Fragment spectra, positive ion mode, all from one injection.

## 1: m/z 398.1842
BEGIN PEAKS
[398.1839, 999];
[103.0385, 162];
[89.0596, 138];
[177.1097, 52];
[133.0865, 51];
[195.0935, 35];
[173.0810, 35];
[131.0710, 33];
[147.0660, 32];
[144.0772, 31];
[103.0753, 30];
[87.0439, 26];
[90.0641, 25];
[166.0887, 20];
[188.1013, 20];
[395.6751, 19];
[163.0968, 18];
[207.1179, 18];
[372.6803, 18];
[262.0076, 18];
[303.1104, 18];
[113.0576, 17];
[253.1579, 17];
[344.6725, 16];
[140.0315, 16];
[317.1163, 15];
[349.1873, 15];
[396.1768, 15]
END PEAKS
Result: Small ions: 103.0753 C5H11O2+, 103.0385 C4H7O3+, 89.0596 C4H9O2+, 87.0439 C4H7O2+. Often a marker: 89.0596 (polyethylene glycol unit); isomers are possible. Elutes at 149 s.

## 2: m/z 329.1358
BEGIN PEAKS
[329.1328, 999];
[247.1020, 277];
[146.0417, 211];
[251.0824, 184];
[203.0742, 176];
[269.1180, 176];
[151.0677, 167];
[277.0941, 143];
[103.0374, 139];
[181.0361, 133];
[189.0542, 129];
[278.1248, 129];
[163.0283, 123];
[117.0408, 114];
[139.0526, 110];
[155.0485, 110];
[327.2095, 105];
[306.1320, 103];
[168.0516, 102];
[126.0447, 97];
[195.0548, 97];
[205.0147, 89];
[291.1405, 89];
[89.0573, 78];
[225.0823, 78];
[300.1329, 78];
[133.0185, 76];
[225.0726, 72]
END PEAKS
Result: Unassigned. Elutes at 139 s.

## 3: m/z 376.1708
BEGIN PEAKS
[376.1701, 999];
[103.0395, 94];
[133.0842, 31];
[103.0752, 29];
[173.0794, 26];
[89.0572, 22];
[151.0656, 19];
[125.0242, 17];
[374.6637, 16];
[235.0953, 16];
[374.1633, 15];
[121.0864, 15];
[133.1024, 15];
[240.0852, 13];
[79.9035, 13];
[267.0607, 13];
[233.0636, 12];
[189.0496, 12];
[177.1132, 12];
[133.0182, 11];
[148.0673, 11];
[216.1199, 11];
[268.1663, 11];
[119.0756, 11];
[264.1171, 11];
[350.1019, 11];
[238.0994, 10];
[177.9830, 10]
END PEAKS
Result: Small ions: 121.0864 C5H13O3+, 103.0752 C5H11O2+, 103.0395 C4H7O3+. Elutes at 146 s.

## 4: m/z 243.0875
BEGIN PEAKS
[243.0876, 999] [precursor];
[216.0766, 214] [C11H10N3O2+ (loss of HCN)];
[198.0664, 142] [C11H8N3O+ (loss of CH3NO)];
[172.0880, 113];
[170.0708, 72] [C10H8N3+ (loss of C2H3NO2)];
[200.0791, 44];
[130.0644, 29] [C9H8N+];
[190.0928, 21];
[118.0613, 21];
[201.0783, 21];
[145.0759, 19] [C9H9N2+ (loss of C3H2N2O2)];
[197.0803, 15];
[161.0858, 14];
[171.0862, 14];
[117.0586, 13];
[96.0874, 12];
[191.0938, 12];
[207.0075, 12];
[98.9707, 12];
[182.1186, 12];
[128.0582, 12];
[141.0252, 11];
[173.0989, 11];
[185.0704, 11] [C11H9N2O+ (loss of CH2N2O)];
[196.1245, 11];
[234.2879, 11];
[168.0492, 11];
[193.0677, 11]
END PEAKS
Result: Likely lumichrome, Cc1cc2nc3[nH]c(=O)[nH]c(=O)c3nc2cc1C (C12H10N4O2, [M+H]+). Class: Pteridines and derivatives. (p = 0.84). Elutes at 150 s.
Possible structures for C12H10N4O2 [M+H]+ (probability): lumichrome, Cc1cc2nc3[nH]c(=O)[nH]c(=O)c3nc2cc1C (0.84); none of these (0.16)

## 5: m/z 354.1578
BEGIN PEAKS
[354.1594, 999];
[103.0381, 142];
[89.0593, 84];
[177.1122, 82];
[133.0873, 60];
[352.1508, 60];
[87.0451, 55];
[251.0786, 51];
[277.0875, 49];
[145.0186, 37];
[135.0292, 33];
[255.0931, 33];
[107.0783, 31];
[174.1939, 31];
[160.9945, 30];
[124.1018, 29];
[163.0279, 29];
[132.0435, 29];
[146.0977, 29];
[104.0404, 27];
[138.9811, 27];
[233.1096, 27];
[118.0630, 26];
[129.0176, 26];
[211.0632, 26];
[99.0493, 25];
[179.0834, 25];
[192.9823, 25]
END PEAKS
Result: Small ions: 103.0381 C4H7O3+, 89.0593 C4H9O2+. Often a marker: 89.0593 (polyethylene glycol unit); isomers are possible. Elutes at 144 s.

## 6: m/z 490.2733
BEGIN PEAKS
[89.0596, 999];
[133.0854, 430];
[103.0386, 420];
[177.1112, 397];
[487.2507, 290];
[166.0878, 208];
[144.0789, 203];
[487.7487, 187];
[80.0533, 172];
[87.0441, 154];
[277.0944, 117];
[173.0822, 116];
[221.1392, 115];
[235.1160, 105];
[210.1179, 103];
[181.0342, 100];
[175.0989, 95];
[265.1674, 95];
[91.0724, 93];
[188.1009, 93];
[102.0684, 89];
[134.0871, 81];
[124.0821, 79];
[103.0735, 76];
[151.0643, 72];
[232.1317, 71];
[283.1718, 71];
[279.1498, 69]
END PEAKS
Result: Small ions: 103.0386 C4H7O3+, 89.0596 C4H9O2+, 87.0441 C4H7O2+. Often a marker: 89.0596 (polyethylene glycol unit); isomers are possible. Elutes at 155 s.

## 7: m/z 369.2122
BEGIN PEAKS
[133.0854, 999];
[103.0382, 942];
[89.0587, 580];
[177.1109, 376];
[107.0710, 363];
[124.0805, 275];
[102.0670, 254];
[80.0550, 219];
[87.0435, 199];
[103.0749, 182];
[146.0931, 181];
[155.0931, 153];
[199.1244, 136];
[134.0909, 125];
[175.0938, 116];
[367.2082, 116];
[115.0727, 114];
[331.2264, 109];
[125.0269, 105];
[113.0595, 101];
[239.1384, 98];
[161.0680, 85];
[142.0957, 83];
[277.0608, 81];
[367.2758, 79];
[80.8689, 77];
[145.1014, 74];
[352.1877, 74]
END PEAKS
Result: Candidate ion formulas, none certain: C16H33O9+ (score 0.52, explains 56%); C17H29N4O5+ (score 0.10, explains 63%). If right, neutral C16H32O9, [M+H]+. If C16H33O9+: fragment formulas: 177.1109 C8H17O4+, 145.1014 C11H13+, 133.0854 C6H13O3+, 113.0595 C6H9O2+, 107.0710 C4H11O3+, 103.0749 C5H11O2+, 103.0382 C4H7O3+, 89.0587 C4H9O2+, 87.0435 C4H7O2+. Elutes at 149 s.

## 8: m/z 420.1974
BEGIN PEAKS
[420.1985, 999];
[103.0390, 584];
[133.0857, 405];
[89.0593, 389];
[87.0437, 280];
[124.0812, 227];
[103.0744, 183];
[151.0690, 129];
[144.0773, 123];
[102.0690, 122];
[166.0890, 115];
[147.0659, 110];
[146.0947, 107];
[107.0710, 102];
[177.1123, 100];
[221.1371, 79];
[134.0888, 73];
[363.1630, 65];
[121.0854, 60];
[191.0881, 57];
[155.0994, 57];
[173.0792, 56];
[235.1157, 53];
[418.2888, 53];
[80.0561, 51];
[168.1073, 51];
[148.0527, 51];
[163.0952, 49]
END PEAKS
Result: Small ions: 133.0857 C6H13O3+, 121.0854 C5H13O3+, 103.0390 C4H7O3+, 89.0593 C4H9O2+, 87.0437 C4H7O2+. Often a marker: 133.0857 (polyethylene glycol unit), 89.0593 (polyethylene glycol unit); isomers are possible. Elutes at 151 s.

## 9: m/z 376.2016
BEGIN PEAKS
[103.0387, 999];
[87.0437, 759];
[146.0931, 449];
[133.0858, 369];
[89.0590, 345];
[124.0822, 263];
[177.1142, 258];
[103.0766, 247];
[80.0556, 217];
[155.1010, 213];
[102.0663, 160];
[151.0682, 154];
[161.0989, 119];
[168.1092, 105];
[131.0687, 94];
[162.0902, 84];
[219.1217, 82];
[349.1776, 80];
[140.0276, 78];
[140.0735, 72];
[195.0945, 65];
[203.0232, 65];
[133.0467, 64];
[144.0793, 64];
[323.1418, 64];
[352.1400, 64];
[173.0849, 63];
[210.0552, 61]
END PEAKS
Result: Likely magnesium adduct ion: MgC13H33N2O7Na+. (p = 0.59). Elutes at 148 s.

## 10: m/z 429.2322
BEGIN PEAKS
[133.0847, 999] [C6H13O3+];
[89.0598, 859] [C4H9O2+];
[103.0384, 713] [C4H7O3+];
[147.0660, 366];
[177.1114, 217] [C8H17O4+];
[87.0445, 135] [C4H7O2+];
[427.2945, 115];
[385.2070, 111] [C16H33O10+ (loss of C2H4O)];
[163.0941, 103];
[273.9623, 102];
[136.0744, 92];
[304.7607, 92];
[105.0468, 86];
[235.1913, 84];
[383.2309, 84];
[104.0472, 82];
[200.0905, 82];
[357.2174, 82];
[216.1230, 76];
[279.1435, 70] [C12H23O7+];
[321.1660, 70];
[323.8769, 70];
[389.8823, 70];
[209.0989, 68];
[343.1724, 68] [C17H27O7+ (loss of CH10O4)];
[119.0695, 66] [C5H11O3+];
[313.9322, 66];
[270.9450, 64]
END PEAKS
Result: Ion formula probably C18H37O11+. (p = 0.82). Elutes at 47 s.

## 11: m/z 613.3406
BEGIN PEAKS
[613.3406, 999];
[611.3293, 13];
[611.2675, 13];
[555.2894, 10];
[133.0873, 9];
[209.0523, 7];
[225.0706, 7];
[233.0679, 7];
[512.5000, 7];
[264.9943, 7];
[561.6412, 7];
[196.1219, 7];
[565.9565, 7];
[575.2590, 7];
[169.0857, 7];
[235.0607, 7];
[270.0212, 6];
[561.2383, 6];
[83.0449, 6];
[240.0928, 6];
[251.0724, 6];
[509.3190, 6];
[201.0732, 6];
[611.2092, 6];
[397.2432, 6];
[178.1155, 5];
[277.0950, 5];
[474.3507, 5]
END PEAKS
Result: The ion is C26H54NaO14+. This ion alone may not settle the call. Elutes at 136 s.

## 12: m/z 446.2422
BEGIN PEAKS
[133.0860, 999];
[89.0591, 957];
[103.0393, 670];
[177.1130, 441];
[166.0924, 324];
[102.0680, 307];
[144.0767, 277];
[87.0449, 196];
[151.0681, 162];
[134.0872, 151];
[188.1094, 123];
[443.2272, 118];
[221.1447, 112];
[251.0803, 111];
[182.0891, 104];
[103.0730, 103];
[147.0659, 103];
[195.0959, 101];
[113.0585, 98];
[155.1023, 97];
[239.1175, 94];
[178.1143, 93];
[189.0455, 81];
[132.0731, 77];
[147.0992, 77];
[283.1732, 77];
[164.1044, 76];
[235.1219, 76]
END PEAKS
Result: Small ions: 133.0860 C6H13O3+, 103.0393 C4H7O3+, 89.0591 C4H9O2+. Often a marker: 133.0860 (polyethylene glycol unit), 89.0591 (polyethylene glycol unit); isomers are possible. Elutes at 153 s.

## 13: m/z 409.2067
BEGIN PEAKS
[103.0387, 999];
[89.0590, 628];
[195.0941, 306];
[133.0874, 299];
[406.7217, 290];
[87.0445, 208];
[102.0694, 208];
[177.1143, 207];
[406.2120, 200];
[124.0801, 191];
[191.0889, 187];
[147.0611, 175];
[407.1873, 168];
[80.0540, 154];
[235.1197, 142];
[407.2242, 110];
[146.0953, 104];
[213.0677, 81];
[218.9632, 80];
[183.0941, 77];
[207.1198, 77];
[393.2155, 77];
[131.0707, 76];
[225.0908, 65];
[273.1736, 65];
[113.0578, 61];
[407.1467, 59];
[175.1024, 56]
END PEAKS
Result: Ion formula probably C18H33O10+. Elutes at 151 s.

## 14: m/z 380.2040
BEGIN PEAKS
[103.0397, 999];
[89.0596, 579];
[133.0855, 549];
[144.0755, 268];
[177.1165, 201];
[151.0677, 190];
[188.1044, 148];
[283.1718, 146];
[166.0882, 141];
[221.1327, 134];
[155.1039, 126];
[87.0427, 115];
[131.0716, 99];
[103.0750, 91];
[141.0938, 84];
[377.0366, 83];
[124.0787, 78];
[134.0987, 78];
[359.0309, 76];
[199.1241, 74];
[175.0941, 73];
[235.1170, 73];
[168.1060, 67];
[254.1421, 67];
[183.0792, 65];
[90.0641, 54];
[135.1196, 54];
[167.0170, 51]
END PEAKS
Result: Likely magnesium adduct ion: MgC17H30N3O5+. (p = 0.62). Elutes at 148 s.

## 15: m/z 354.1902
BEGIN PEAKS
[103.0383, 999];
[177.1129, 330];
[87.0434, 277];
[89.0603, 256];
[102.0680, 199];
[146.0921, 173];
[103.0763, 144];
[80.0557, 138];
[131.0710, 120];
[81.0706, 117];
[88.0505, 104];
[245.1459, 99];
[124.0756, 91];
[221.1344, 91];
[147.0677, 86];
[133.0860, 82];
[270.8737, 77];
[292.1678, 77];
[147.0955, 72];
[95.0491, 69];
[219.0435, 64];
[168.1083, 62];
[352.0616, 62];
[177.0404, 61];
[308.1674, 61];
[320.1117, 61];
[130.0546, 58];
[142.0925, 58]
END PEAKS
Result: Small ions: 133.0860 C6H13O3+, 124.0756 C7H10NO+, 103.0383 C4H7O3+, 95.0491 C6H7O+, 89.0603 C4H9O2+, 87.0434 C4H7O2+. Often a marker: 89.0603 (polyethylene glycol unit); isomers are possible. Elutes at 147 s.

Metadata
Sample origin: Homo sapiens
MS platform: maXis
Run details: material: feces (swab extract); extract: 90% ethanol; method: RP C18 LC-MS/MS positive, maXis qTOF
Title: AMG 500 antibiotics 09222016
